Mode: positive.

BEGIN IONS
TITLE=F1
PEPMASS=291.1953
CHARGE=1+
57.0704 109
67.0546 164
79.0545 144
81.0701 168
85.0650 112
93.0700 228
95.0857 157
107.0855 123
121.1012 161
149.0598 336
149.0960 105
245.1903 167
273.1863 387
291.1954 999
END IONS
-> Ion formula C18H27O3+; adduct and structure open. Confidence 1.00. Elutes at 262 s.
Peaks:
m/z 291.1954 C18H27O3+ precursor
m/z 245.1903 C17H25O+ (loss of CH2O2)
m/z 149.0960 C10H13O+
m/z 149.0598 C9H9O2+
m/z 121.1012 C9H13+
m/z 107.0855 C8H11+
m/z 95.0857 C7H11+
m/z 93.0700 C7H9+
m/z 85.0650 C5H9O+
m/z 81.0701 C6H9+
m/z 79.0545 C6H7+
m/z 67.0546 C5H7+
m/z 57.0704 C4H9+

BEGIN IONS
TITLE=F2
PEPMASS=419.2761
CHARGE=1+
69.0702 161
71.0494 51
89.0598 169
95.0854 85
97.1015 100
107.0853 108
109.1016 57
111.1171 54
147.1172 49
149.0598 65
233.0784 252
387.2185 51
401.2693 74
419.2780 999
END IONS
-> Likely formula C23H40O5 ([M+Na]+, ion C23H40NaO5+). A better scan would help confirm this. Confidence 0.86. Elutes at 266 s.
Ranked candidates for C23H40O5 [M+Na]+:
28% CC1CCC2C3(C)COC(C)(C)OC3CCC2(C)C12CCC(CO)(CCO)O2
4% CC1(C)OCC(C2(C)CCC3C4(C)CCCC(C)(C)C4C(O)C(O)C3(C)O2)O1
68% other
Peaks:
m/z 419.2780 C23H40NaO5+ precursor
m/z 233.0784 C11H14NaO4+
m/z 149.0598 C9H9O2+
m/z 147.1172 C11H15+
m/z 111.1171 C8H15+
m/z 109.1016 C8H13+
m/z 107.0853 C8H11+
m/z 97.1015 C7H13+
m/z 95.0854 C7H11+
m/z 71.0494 C4H7O+
m/z 69.0702 C5H9+

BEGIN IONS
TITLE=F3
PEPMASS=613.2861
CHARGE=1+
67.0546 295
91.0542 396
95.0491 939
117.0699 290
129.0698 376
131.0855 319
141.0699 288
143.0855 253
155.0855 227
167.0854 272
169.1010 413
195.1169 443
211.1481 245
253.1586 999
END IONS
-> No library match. Formula candidates: C30H45O13+, score 0.66. The first would be C30H44O13 as [M+H]+. If C30H45O13+: main product ions: 253.1586 C18H21O+, 211.1481 C16H19+, 195.1169 C15H15+, 169.1010 C13H13+, 167.0854 C13H11+, 155.0855 C12H11+, 143.0855 C11H11+, 141.0699 C11H9+, 131.0855 C10H11+, 129.0698 C10H9+, 117.0699 C9H9+, 95.0491 C6H7O+, 91.0542 C7H7+, 67.0546 C5H7+. Elutes at 266 s.

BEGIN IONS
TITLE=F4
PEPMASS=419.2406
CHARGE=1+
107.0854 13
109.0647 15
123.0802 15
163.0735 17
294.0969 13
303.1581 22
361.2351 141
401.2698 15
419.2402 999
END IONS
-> Ion formula probably C22H36NaO6+. Confidence 0.51. Elutes at 255 s.
Peaks:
m/z 419.2402 C22H36NaO6+ precursor
m/z 361.2351 C20H34NaO4+ (loss of C2H2O2)
m/z 163.0735 C8H12NaO2+
m/z 123.0802 C8H11O+
m/z 109.0647 C7H9O+
m/z 107.0854 C8H11+

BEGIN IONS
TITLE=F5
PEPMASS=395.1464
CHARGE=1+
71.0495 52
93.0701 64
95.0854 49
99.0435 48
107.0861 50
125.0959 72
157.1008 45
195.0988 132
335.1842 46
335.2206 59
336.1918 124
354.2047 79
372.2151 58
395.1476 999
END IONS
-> Likely formula C21H24O6 ([M+Na]+, ion C21H24NaO6+). Confidence 0.76. Elutes at 268 s.
Peaks:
m/z 395.1476 C21H24NaO6+ precursor
m/z 195.0988 C9H16NaO3+
m/z 157.1008 C12H13+
m/z 125.0959 C8H13O+
m/z 107.0861 C8H11+
m/z 99.0435 C5H7O2+
m/z 95.0854 C7H11+
m/z 93.0701 C7H9+
m/z 71.0495 C4H7O+

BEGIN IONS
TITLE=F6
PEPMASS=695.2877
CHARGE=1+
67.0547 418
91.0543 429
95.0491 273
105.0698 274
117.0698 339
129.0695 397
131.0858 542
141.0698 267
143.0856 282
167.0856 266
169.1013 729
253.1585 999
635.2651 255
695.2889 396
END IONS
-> Likely formula C32H48O15 ([M+Na]+, ion C32H48NaO15+). This ion alone may not settle the call. Confidence 0.76. Elutes at 267 s.
Peaks:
m/z 695.2889 C32H48NaO15+ precursor
m/z 253.1585 C18H21O+
m/z 169.1013 C13H13+
m/z 167.0856 C13H11+
m/z 143.0856 C11H11+
m/z 141.0698 C11H9+
m/z 131.0858 C10H11+
m/z 129.0695 C10H9+
m/z 117.0698 C9H9+
m/z 105.0698 C8H9+
m/z 95.0491 C6H7O+
m/z 91.0543 C7H7+
m/z 67.0547 C5H7+

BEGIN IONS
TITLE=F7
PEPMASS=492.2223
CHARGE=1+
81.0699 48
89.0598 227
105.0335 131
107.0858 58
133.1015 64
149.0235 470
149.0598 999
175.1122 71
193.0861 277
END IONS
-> Likely formula C25H30O9 ([M+NH4]+, ion C25H34NO9+). Confidence 0.79. Elutes at 252 s.
Peaks:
m/z 193.0861 C11H13O3+
m/z 175.1122 C12H15O+
m/z 149.0598 C9H9O2+
m/z 149.0235 C8H5O3+
m/z 133.1015 C10H13+
m/z 107.0858 C8H11+
m/z 105.0335 C7H5O+
m/z 89.0598 C4H9O2+
m/z 81.0699 C6H9+

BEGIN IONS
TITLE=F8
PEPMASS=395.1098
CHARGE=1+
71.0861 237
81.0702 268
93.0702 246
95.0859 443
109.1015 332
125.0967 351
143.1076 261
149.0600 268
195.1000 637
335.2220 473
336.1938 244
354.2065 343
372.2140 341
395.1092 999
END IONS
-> Ion formula probably C20H20NaO7+. Confidence 0.74. Elutes at 266 s.
Peaks:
m/z 395.1092 C20H20NaO7+ precursor
m/z 149.0600 C9H9O2+
m/z 143.1076 C8H15O2+
m/z 125.0967 C8H13O+
m/z 109.1015 C8H13+
m/z 95.0859 C7H11+
m/z 93.0702 C7H9+
m/z 81.0702 C6H9+
m/z 71.0861 C5H11+

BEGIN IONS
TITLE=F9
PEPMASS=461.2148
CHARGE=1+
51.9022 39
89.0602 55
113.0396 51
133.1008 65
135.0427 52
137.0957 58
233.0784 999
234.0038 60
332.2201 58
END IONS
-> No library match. Formula: undetermined. By mass alone: 133.1008 C10H13+, 89.0602 C4H9O2+. Elutes at 250 s.

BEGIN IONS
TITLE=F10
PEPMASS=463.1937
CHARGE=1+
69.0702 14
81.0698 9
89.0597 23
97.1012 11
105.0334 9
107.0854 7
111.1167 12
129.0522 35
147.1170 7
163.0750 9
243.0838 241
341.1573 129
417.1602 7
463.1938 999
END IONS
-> Ion formula probably C22H32NaO9+. Confidence 0.76. Elutes at 265 s.
Peaks:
m/z 463.1938 C22H32NaO9+ precursor
m/z 341.1573 C15H26NaO7+
m/z 243.0838 C9H16NaO6+
m/z 129.0522 C4H10NaO3+
m/z 111.1167 C8H15+
m/z 97.1012 C7H13+
m/z 89.0597 C4H9O2+
m/z 69.0702 C5H9+

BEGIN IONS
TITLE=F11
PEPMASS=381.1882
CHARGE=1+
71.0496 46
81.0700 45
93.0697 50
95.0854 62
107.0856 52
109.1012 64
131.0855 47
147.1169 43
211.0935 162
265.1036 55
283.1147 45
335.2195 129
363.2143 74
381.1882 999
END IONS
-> Ion formula probably C18H30NaO7+. Confidence 0.55. Elutes at 264 s.
Peaks:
m/z 381.1882 C18H30NaO7+ precursor
m/z 283.1147 C12H20NaO6+ (loss of C6H10O)
m/z 211.0935 C9H16NaO4+
m/z 147.1169 C11H15+
m/z 131.0855 C10H11+
m/z 109.1012 C8H13+
m/z 107.0856 C8H11+
m/z 95.0854 C7H11+
m/z 93.0697 C7H9+
m/z 81.0700 C6H9+
m/z 71.0496 C4H7O+

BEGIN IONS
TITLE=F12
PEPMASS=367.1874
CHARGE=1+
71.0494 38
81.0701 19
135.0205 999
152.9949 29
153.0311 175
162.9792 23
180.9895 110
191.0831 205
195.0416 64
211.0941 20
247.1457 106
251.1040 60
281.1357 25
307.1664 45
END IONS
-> Likely formula C16H31O7P ([M+H]+, ion C16H32O7P+). This ion alone may not settle the call. Confidence 0.85. Elutes at 268 s.
Peaks:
m/z 307.1664 C14H28O5P+ (loss of C2H4O2)
m/z 251.1040 C10H20O5P+
m/z 247.1457 C12H24O3P+
m/z 195.0416 C6H12O5P+
m/z 191.0831 C8H16O3P+
m/z 180.9895 C4H6O6P+
m/z 153.0311 C4H10O4P+
m/z 135.0205 C4H8O3P+

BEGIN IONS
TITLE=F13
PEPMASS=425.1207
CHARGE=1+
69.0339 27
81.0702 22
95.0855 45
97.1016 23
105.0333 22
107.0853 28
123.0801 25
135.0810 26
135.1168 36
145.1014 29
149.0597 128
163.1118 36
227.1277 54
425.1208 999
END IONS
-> Ion formula probably C21H22NaO8+. A better scan would help confirm this. Confidence 0.77. Elutes at 251 s.
Peaks:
m/z 425.1208 C21H22NaO8+ precursor
m/z 163.1118 C11H15O+
m/z 149.0597 C9H9O2+
m/z 145.1014 C11H13+
m/z 135.1168 C10H15+
m/z 135.0810 C9H11O+
m/z 123.0801 C8H11O+
m/z 107.0853 C8H11+
m/z 105.0333 C7H5O+
m/z 97.1016 C7H13+
m/z 95.0855 C7H11+
m/z 81.0702 C6H9+
m/z 69.0339 C4H5O+

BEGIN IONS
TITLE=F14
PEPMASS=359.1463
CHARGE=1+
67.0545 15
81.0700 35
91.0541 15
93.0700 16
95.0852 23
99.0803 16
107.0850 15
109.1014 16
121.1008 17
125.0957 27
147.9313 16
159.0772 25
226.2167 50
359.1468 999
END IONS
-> Ion formula probably C18H24NaO6+. Confidence 0.63. Elutes at 266 s.
Peaks:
m/z 359.1468 C18H24NaO6+ precursor
m/z 159.0772 C9H12NaO+
m/z 125.0957 C8H13O+
m/z 121.1008 C9H13+
m/z 109.1014 C8H13+
m/z 107.0850 C8H11+
m/z 99.0803 C6H11O+
m/z 95.0852 C7H11+
m/z 93.0700 C7H9+
m/z 91.0541 C7H7+
m/z 81.0700 C6H9+
m/z 67.0545 C5H7+

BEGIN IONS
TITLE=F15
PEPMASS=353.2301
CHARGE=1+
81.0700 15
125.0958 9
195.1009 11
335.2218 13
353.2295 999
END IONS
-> Ion formula probably C18H34NaO5+. Class: Fatty Acyls. A better scan would help confirm this. Confidence 0.69. Elutes at 251 s.
Peaks:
m/z 353.2295 C18H34NaO5+ precursor
m/z 125.0958 C8H13O+
m/z 81.0700 C6H9+

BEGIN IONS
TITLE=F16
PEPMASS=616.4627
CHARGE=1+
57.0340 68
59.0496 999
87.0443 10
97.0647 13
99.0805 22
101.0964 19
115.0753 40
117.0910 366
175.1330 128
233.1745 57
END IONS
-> [M+NH4]+ of C30H62O11, probably PPG (10), CC(O)COC(C)COC(C)COC(C)COC(C)COC(C)COC(C)COC(C)COC(C)COC(C)CO. Class: Organooxygen compounds. Confidence 0.81. Elutes at 270 s.
Ranked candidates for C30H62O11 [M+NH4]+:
81% PPG (10), CC(O)COC(C)COC(C)COC(C)COC(C)COC(C)COC(C)COC(C)COC(C)COC(C)CO
6% CC(O)COC(C)COC(C)COC(C)COC(C)COCC(C)OCC(C)OCC(C)OCC(C)OCC(C)O
13% other
Peaks:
m/z 233.1745 C12H25O4+
m/z 175.1330 C9H19O3+
m/z 117.0910 C6H13O2+
m/z 59.0496 C3H7O+
m/z 57.0340 C3H5O+

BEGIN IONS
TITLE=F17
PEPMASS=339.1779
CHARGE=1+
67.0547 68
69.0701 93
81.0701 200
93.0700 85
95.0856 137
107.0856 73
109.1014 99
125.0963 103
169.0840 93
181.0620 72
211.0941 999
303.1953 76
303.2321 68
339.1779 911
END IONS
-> Ion formula probably C16H28NaO6+. Confidence 0.79. Elutes at 271 s.
Peaks:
m/z 339.1779 C16H28NaO6+ precursor
m/z 211.0941 C9H16NaO4+
m/z 169.0840 C7H14NaO3+
m/z 125.0963 C8H13O+
m/z 109.1014 C8H13+
m/z 107.0856 C8H11+
m/z 95.0856 C7H11+
m/z 93.0700 C7H9+
m/z 81.0701 C6H9+
m/z 69.0701 C5H9+
m/z 67.0547 C5H7+

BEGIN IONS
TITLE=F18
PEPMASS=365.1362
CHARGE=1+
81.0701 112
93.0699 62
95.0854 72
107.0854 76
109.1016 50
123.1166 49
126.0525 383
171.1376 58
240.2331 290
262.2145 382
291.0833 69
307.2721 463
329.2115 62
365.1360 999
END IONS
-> Ion formula probably C20H22NaO5+. A better scan would help confirm this. Elutes at 266 s.

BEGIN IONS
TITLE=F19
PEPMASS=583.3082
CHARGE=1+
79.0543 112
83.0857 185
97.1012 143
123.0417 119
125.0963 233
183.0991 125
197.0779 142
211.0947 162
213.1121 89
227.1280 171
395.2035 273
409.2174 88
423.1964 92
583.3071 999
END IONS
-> Ion formula probably C28H48NaO11+. Confidence 0.57. Elutes at 269 s.
Peaks:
m/z 583.3071 C28H48NaO11+ precursor
m/z 395.2035 C19H32NaO7+
m/z 227.1280 C12H19O4+
m/z 213.1121 C11H17O4+
m/z 211.0947 C9H16NaO4+
m/z 197.0779 C8H14NaO4+
m/z 183.0991 C8H16NaO3+
m/z 125.0963 C8H13O+
m/z 123.0417 C5H8NaO2+
m/z 97.1012 C7H13+
m/z 83.0857 C6H11+
m/z 79.0543 C6H7+

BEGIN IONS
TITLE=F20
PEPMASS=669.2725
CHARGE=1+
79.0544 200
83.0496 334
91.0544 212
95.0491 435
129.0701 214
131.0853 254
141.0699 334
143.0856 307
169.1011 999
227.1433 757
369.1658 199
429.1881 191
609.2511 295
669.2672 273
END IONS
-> Likely formula C30H46O15 ([M+Na]+, ion C30H46NaO15+). This ion alone may not settle the call. Confidence 0.77. Elutes at 255 s.
Peaks:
m/z 669.2672 C30H46NaO15+ precursor
m/z 609.2511 C28H42NaO13+ (loss of C2H4O2)
m/z 429.1881 C22H30NaO7+
m/z 227.1433 C16H19O+
m/z 169.1011 C13H13+
m/z 143.0856 C11H11+
m/z 141.0699 C11H9+
m/z 131.0853 C10H11+
m/z 129.0701 C10H9+
m/z 95.0491 C6H7O+
m/z 91.0544 C7H7+
m/z 83.0496 C5H7O+
m/z 79.0544 C6H7+

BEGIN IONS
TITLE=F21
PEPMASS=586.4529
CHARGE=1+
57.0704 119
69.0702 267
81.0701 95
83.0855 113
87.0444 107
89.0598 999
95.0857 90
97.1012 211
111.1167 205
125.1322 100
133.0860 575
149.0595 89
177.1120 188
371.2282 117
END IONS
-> Tentatively CCCCCCCCCCCOCCOCCOCCOCCOCCOCCOCCOCCOCCO or a related isomer (C29H60O10, [M+NH4]+). Confidence 0.52. Elutes at 273 s.
Ranked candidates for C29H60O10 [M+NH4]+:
11% CCCCCCCCCCCC(O)COCCOCCOCCOCCOCCOCCOCCOCCO (in silico)
5% CCCCCCCCCCCOCCOCCOCCOCCOCCOCCOCCOCCOCCO
84% other
Peaks:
m/z 371.2282 C16H35O9+
m/z 177.1120 C8H17O4+
m/z 149.0595 C9H9O2+
m/z 133.0860 C6H13O3+
m/z 125.1322 C9H17+
m/z 111.1167 C8H15+
m/z 97.1012 C7H13+
m/z 95.0857 C7H11+
m/z 89.0598 C4H9O2+
m/z 87.0444 C4H7O2+
m/z 83.0855 C6H11+
m/z 81.0701 C6H9+
m/z 69.0702 C5H9+
m/z 57.0704 C4H9+

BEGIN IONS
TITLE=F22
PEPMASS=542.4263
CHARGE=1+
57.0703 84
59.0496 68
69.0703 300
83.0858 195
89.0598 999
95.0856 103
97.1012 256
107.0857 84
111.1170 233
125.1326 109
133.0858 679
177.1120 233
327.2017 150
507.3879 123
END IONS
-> Likely formula C27H56O9 ([M+NH4]+, ion C27H60NO9+). Class: Organooxygen compounds. Confidence 0.97. Elutes at 272 s.
Ranked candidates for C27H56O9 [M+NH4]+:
9% CCCCCCCCCCCC(O)COCCOCCOCCOCCOCCOCCOCCO (in silico)
5% CCCCCCCCCCCCOCOCCOCCOCCOCCOCCOCCOCCO
86% other
Peaks:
m/z 507.3879 C27H55O8+ (loss of H2O + NH3)
m/z 327.2017 C14H31O8+
m/z 177.1120 C8H17O4+
m/z 133.0858 C6H13O3+
m/z 125.1326 C9H17+
m/z 111.1170 C8H15+
m/z 107.0857 C8H11+
m/z 97.1012 C7H13+
m/z 95.0856 C7H11+
m/z 89.0598 C4H9O2+
m/z 83.0858 C6H11+
m/z 69.0703 C5H9+
m/z 59.0496 C3H7O+
m/z 57.0703 C4H9+

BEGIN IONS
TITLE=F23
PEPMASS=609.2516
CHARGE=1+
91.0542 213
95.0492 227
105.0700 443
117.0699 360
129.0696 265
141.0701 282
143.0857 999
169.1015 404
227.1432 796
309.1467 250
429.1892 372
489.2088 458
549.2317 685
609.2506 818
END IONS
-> Likely formula C28H42O13 ([M+Na]+, ion C28H42NaO13+). Confidence 0.85. Elutes at 256 s.
Peaks:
m/z 609.2506 C28H42NaO13+ precursor
m/z 549.2317 C26H38NaO11+ (loss of C2H4O2)
m/z 489.2088 C24H34NaO9+
m/z 429.1892 C22H30NaO7+
m/z 309.1467 C18H22NaO3+
m/z 227.1432 C16H19O+
m/z 169.1015 C13H13+
m/z 143.0857 C11H11+
m/z 141.0701 C11H9+
m/z 129.0696 C10H9+
m/z 117.0699 C9H9+
m/z 105.0700 C8H9+
m/z 95.0492 C6H7O+
m/z 91.0542 C7H7+

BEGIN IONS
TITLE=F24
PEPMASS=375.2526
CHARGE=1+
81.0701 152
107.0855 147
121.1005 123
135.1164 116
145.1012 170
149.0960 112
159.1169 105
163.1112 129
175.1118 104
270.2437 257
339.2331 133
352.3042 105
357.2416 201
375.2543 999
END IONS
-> Likely formula C23H34O4 ([M+H]+, ion C23H35O4+). Confidence 0.85. Elutes at 249 s.
Ranked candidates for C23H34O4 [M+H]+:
30% Calcitroate, C=C1C(=CC=C2CCCC3(C)C2CCC3C(C)CC(=O)O)CC(O)CC1O
7% Digitoxigenin, CC12CCC(O)CC1CCC1C2CCC2(C)C(C3=CC(=O)OC3)CCC12O
5% CC(=O)CC(=O)C1CCC2C3CCC4CC(O)CCC4(C)C3C(=O)CC12C
4% COC(=CC=O)C1CCC2C3CCC4CC(O)CCC4(C)C3C(=O)CC12C
4% CC12CCC(O)CC1CCC1C2CCC2(C)C(C3=CCOC3=O)CCC12O
50% other
Peaks:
m/z 375.2543 C23H35O4+ precursor
m/z 357.2416 C23H33O3+ (loss of H2O)
m/z 339.2331 C23H31O2+ (loss of 2 H2O)
m/z 175.1118 C12H15O+
m/z 163.1112 C11H15O+
m/z 159.1169 C12H15+
m/z 149.0960 C10H13O+
m/z 145.1012 C11H13+
m/z 135.1164 C10H15+
m/z 121.1005 C9H13+
m/z 107.0855 C8H11+
m/z 81.0701 C6H9+

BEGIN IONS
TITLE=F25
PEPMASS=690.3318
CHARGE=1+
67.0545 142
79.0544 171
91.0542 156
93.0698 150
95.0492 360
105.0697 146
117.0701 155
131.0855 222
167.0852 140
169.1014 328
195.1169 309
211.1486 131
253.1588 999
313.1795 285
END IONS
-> Likely formula C32H48O15 ([M+NH4]+, ion C32H52NO15+). Confidence 0.80. Elutes at 267 s.
Peaks:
m/z 313.1795 C20H25O3+
m/z 253.1588 C18H21O+
m/z 211.1486 C16H19+
m/z 195.1169 C15H15+
m/z 169.1014 C13H13+
m/z 167.0852 C13H11+
m/z 131.0855 C10H11+
m/z 117.0701 C9H9+
m/z 105.0697 C8H9+
m/z 95.0492 C6H7O+
m/z 93.0698 C7H9+
m/z 91.0542 C7H7+
m/z 79.0544 C6H7+
m/z 67.0545 C5H7+

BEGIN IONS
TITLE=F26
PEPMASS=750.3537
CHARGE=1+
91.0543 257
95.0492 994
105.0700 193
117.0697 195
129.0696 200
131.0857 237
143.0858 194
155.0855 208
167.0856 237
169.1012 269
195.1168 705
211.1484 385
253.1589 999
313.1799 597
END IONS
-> Likely formula C34H52O17 ([M+NH4]+, ion C34H56NO17+). Confidence 0.75. Elutes at 267 s.
Peaks:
m/z 313.1799 C20H25O3+
m/z 253.1589 C18H21O+
m/z 211.1484 C16H19+
m/z 195.1168 C15H15+
m/z 169.1012 C13H13+
m/z 167.0856 C13H11+
m/z 155.0855 C12H11+
m/z 143.0858 C11H11+
m/z 131.0857 C10H11+
m/z 129.0696 C10H9+
m/z 117.0697 C9H9+
m/z 105.0700 C8H9+
m/z 95.0492 C6H7O+
m/z 91.0543 C7H7+

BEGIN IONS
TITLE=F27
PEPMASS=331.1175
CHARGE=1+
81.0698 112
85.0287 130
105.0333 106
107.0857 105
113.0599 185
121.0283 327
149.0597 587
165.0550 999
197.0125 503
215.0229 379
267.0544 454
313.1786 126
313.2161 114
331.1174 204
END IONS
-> Ion formula probably C18H19O6+. Confidence 0.82. Elutes at 253 s.
Ranked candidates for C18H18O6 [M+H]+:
9% O=C(OCCOCCOC(=O)c1ccc(O)cc1)c1ccccc1 (in silico)
8% O=C(OCCOCCOC(=O)c1ccccc1O)c1ccccc1 (in silico)
83% other
Peaks:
m/z 331.1174 C18H19O6+ precursor
m/z 165.0550 C9H9O3+
m/z 149.0597 C9H9O2+
m/z 121.0283 C7H5O2+
m/z 113.0599 C6H9O2+
m/z 107.0857 C8H11+
m/z 105.0333 C7H5O+
m/z 85.0287 C4H5O2+
m/z 81.0698 C6H9+

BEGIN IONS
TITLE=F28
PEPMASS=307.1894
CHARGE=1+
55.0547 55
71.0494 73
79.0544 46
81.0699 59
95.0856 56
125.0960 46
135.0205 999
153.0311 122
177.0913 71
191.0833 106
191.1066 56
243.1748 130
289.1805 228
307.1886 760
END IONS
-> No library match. Formula: undetermined. By mass alone: 95.0856 C7H11+, 81.0699 C6H9+, 71.0494 C4H7O+, 55.0547 C4H7+. Elutes at 267 s.

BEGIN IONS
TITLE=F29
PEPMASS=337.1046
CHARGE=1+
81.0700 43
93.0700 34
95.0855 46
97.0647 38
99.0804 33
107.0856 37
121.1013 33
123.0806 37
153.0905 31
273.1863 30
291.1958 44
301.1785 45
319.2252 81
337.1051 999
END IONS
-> Ion formula probably C18H18NaO5+. Confidence 0.66. Elutes at 251 s.
Peaks:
m/z 337.1051 C18H18NaO5+ precursor
m/z 153.0905 C9H13O2+
m/z 123.0806 C8H11O+
m/z 121.1013 C9H13+
m/z 107.0856 C8H11+
m/z 99.0804 C6H11O+
m/z 97.0647 C6H9O+
m/z 95.0855 C7H11+
m/z 93.0700 C7H9+
m/z 81.0700 C6H9+

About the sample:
Organism: Homo sapiens
MS platform: Q Exactive
Preparation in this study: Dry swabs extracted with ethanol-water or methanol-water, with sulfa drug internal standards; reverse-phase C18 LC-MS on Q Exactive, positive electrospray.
Sample metadata: treatment: bacteriophage therapy with antibiotics; extract: ethanol-water (1:1); method: C18 reverse phase, positive ESI, Q Exactive; time: day 7; material: skin swab; clinical group: Staphylococcus aureus device infection
Study: Bacteriophage
Repository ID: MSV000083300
